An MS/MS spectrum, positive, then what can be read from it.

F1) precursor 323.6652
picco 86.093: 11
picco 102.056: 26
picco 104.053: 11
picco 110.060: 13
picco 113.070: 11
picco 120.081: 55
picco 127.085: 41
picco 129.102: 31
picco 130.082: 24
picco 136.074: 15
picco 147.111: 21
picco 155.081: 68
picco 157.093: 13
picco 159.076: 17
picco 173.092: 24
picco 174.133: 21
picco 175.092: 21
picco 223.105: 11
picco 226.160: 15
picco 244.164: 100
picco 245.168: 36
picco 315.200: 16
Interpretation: By mass alone: 120.081 C8H10N+. Often a marker: 120.081 (phenylalanine immonium); isomers are possible. RT = 30 s

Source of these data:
Species: Staphylococcus aureus
Mass spectrometer: impact
Strain: LAC
Time: 2.5 h
Method: positive polarity, MS2
Medium: CA-MHB
Study: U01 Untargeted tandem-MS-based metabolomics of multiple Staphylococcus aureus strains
